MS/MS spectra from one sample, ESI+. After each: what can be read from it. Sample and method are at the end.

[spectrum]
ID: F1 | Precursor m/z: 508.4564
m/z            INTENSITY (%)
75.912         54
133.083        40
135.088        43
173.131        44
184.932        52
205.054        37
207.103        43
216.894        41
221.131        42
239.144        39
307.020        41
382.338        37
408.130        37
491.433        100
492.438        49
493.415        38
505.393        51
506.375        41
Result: The ion is C28H62NO6+. This scan alone may not settle the call. Some main peaks are unassigned, so the spectrum may be mixed. It comes off at 8.9 min.

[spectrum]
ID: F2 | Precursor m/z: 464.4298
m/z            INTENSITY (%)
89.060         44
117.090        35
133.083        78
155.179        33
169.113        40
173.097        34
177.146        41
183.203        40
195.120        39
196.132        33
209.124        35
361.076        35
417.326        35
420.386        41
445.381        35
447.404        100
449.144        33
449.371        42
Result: Ion formula probably C26H58NO5+. Some main peaks are unassigned, so the spectrum may be mixed. It comes off at 8.9 min.

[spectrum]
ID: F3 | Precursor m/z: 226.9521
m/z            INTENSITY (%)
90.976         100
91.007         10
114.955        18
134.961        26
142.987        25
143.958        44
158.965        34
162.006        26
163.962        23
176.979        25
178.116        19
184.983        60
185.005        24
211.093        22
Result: Reads as inorganic or metal-containing ion. This scan alone may not settle the call. It comes off at 9.0 min.

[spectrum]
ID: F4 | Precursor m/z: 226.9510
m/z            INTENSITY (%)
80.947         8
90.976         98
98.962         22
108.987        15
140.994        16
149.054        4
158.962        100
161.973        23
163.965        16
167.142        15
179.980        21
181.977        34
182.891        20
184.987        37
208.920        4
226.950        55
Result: Reads as inorganic or metal-containing ion. This scan alone may not settle the call. It comes off at 9.1 min.

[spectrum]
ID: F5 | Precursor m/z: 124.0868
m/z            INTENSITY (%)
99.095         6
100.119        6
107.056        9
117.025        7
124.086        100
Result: Ion formula probably C6H10N3+. It comes off at 9.1 min.

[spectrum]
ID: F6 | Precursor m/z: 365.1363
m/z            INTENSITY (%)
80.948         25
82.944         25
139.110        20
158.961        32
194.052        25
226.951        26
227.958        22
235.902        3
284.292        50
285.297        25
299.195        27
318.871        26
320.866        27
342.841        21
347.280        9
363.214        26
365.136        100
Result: Ion formula probably C20H22NaO5+. The call may need more than this one scan. Some main peaks are unassigned, so the spectrum may be mixed. It comes off at 9.1 min.

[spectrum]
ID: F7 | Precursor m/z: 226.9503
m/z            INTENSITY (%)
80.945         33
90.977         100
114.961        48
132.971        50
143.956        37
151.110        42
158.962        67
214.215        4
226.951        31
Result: Reads as inorganic or metal-containing ion. This scan alone may not settle the call. It comes off at 9.2 min.

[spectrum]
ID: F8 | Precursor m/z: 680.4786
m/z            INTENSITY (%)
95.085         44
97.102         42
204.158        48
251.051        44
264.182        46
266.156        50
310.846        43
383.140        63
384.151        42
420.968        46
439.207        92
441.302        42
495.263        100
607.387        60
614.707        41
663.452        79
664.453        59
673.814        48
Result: Ion formula probably C42H67NO4P+. This scan alone may not settle the call. It comes off at 9.2 min.

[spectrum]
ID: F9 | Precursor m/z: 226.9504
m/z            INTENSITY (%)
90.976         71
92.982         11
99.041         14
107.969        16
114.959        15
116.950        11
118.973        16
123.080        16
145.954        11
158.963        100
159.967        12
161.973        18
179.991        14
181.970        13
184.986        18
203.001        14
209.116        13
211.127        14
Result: Reads as inorganic or metal-containing ion. This scan alone may not settle the call. It comes off at 9.2 min.

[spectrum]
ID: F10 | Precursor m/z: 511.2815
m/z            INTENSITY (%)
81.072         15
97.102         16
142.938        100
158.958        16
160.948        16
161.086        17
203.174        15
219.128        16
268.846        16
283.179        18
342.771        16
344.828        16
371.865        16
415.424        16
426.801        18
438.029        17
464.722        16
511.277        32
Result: Fragments with one fitting formula: 97.102 C7H13+. It comes off at 9.3 min.

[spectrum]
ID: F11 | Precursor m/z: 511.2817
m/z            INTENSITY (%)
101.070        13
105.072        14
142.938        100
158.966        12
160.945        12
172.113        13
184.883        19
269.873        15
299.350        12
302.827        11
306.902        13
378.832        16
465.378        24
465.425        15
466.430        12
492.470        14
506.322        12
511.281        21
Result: Fragments with one fitting formula: 172.113 C12H14N+, 101.070 C4H9N2O+. It comes off at 9.3 min.

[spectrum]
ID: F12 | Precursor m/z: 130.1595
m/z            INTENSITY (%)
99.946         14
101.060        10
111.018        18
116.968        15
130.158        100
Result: The ion is C8H20N+. This scan alone may not settle the call. It comes off at 9.3 min.

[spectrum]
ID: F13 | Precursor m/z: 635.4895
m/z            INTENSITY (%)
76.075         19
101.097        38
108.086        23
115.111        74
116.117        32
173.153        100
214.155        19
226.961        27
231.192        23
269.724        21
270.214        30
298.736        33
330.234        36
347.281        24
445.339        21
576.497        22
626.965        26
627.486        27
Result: Fragments with one fitting formula: 101.097 C6H13O+, 76.075 C3H10NO+. It comes off at 9.3 min.

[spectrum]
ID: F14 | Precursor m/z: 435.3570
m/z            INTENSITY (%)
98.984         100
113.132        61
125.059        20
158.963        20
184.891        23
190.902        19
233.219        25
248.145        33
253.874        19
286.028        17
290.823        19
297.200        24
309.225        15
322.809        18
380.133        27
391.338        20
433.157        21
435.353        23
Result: The ion is C24H52O4P+. This scan alone may not settle the call. Some main peaks are unassigned, so the spectrum may be mixed. It comes off at 9.3 min.

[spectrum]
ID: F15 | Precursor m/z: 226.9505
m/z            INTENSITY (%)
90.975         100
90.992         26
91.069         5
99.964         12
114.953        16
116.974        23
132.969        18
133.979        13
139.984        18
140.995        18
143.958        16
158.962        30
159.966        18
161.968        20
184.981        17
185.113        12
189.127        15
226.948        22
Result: Probably not a sample metabolite as such: salt cluster ion, C3H3O6Na4+. This scan alone may not settle the call. It comes off at 9.4 min.

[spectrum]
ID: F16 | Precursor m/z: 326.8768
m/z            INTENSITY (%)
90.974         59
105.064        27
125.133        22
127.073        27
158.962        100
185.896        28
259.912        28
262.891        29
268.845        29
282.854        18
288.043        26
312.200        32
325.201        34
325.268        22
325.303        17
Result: Reads as inorganic or metal-containing ion. This scan alone may not settle the call. It comes off at 9.4 min.

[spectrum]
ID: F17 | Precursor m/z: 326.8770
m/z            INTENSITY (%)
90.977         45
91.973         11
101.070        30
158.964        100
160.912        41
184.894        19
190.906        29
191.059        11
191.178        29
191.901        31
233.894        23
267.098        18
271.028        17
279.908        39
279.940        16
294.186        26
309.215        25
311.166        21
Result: Reads as inorganic or metal-containing ion. This scan alone may not settle the call. It comes off at 9.5 min.

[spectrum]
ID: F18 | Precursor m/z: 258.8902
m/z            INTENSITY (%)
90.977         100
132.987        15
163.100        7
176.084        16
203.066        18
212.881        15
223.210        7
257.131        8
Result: Reads as inorganic or metal-containing ion. This scan alone may not settle the call. It comes off at 9.6 min.

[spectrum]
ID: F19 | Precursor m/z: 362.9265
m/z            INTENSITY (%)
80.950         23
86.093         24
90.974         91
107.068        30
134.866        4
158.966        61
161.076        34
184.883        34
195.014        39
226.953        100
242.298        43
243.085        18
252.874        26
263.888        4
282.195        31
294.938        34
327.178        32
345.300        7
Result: Reads as inorganic or metal-containing ion. This scan alone may not settle the call. It comes off at 9.6 min.

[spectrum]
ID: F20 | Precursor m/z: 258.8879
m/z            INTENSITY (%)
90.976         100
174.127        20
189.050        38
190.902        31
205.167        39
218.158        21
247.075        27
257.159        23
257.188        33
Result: Reads as inorganic or metal-containing ion. This scan alone may not settle the call. It comes off at 9.7 min.

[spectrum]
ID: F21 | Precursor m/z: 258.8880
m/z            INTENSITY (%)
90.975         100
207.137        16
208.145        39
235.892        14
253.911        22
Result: Ion formula probably C7H3Cl4O2+. This scan alone may not settle the call. Some main peaks are unassigned, so the spectrum may be mixed. It comes off at 9.7 min.

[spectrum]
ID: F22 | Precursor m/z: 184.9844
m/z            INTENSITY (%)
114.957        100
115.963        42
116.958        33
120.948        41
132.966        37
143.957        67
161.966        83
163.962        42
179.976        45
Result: Reads as inorganic or metal-containing ion. It comes off at 9.8 min.

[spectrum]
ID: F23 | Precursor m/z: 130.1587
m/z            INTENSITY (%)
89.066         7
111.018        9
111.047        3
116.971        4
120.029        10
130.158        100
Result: Ion formula probably C8H20N+. This scan alone may not settle the call. It comes off at 9.9 min.

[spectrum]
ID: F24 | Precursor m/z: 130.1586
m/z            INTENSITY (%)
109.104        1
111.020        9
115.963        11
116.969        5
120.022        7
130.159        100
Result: Ion formula probably C8H20N+. It comes off at 9.9 min.

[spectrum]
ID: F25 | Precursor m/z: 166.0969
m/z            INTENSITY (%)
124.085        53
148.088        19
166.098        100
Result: Ion formula probably C8H12N3O+. This scan alone may not settle the call. It comes off at 9.9 min.

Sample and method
Sample origin: Homo sapiens
Acquired on: maXis
Material: skin swab, Foot
Time: week 8
Treatment: personal products resumed
Clinical group: healthy
Method: C18 positive ESI, maXis Q-TOF
Title: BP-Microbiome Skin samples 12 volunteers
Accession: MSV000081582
